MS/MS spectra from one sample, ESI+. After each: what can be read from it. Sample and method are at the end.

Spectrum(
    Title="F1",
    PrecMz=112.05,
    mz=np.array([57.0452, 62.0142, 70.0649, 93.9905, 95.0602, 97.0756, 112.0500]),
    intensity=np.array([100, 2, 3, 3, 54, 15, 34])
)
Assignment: Fragments with one fitting formula: 57.0452 C2H5N2+. No formula scored well. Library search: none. tR 540 s.

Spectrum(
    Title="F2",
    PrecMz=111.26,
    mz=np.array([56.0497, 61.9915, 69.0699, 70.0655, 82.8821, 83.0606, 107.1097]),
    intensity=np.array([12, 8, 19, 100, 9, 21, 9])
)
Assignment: No formula scored well. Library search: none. tR 538 s.

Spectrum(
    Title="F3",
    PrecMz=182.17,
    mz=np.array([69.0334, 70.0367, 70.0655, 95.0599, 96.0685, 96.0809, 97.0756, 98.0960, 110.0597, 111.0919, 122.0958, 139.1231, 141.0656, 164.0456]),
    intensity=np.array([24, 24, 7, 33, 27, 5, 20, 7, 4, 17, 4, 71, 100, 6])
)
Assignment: No formula scored well. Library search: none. tR 542 s.

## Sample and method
Organism: Homo sapiens
Acquired on: Q Exactive
Preparation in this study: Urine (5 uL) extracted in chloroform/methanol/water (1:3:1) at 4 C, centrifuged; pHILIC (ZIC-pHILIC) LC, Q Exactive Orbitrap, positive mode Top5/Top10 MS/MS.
Extract: chloroform/methanol/water (1:3:1)
Material: urine
Method: pHILIC, Q Exactive, positive mode MS/MS
Smoking: ExSmoker
Clinical group: resistant hypertension patients
Study: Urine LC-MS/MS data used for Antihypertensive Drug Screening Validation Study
